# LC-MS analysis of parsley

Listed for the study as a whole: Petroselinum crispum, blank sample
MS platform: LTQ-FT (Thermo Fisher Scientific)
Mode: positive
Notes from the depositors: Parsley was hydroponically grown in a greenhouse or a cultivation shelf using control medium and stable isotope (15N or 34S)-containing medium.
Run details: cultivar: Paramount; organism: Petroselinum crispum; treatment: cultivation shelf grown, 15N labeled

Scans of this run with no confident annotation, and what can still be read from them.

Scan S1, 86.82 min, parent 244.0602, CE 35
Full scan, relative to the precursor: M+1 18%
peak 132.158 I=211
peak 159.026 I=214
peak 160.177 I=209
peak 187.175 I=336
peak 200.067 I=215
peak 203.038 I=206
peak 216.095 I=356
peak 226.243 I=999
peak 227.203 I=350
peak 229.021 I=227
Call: Composition C13H10NO4+; not identified further. This ion alone may not settle the call. Some main peaks are unassigned, so the spectrum may be mixed.

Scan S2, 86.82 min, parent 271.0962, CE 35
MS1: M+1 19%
peak 203.029 I=486
peak 204.056 I=999 [C15H8O+•]
Call: Ion formula probably C16H15O4+. (p = 0.68).
Structure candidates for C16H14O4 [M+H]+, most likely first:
- 26% Imperatorin, CC(C)=CCOc1c2occc2cc2ccc(=O)oc12
- 12% isoimperatorin, CC(C)=CCOc1c2ccoc2cc2oc(=O)ccc12
- 62% not listed

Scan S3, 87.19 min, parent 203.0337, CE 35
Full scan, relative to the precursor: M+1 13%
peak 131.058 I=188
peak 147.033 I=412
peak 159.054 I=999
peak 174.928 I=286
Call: Ion formula probably C11H7O4+. This scan alone may not settle the call. Some main peaks are unassigned, so the spectrum may be mixed.

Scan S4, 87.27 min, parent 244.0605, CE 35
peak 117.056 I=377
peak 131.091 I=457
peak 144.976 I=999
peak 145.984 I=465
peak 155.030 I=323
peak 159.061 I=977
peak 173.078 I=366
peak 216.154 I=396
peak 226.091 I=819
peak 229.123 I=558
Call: Ion formula probably C13H10NO4+. This ion alone may not settle the call. Some main peaks are unassigned, so the spectrum may be mixed.

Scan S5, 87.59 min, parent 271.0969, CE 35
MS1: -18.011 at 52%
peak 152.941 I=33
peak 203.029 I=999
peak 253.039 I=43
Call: Composition C16H15O4+; not identified further. This scan alone may not settle the call. Some main peaks are unassigned, so the spectrum may be mixed.

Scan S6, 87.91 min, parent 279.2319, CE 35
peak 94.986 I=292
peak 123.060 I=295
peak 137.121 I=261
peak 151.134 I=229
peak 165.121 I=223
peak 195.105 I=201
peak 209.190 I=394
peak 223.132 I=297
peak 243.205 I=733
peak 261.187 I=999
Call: Ion formula probably C18H31O2+. This scan alone may not settle the call. Some main peaks are unassigned, so the spectrum may be mixed.

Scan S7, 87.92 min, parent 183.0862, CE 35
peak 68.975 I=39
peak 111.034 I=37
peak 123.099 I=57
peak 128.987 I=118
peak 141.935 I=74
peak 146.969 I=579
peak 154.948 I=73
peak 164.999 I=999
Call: Reads as siloxane background ion. This scan alone may not settle the call. (p = 0.93)

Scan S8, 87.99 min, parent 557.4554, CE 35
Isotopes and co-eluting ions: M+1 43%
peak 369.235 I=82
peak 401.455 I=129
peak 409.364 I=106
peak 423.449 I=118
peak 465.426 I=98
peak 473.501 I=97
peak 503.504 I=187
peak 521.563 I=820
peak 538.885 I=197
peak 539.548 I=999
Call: Ion formula probably C36H61O4+. This scan alone may not settle the call. Some main peaks are unassigned, so the spectrum may be mixed.
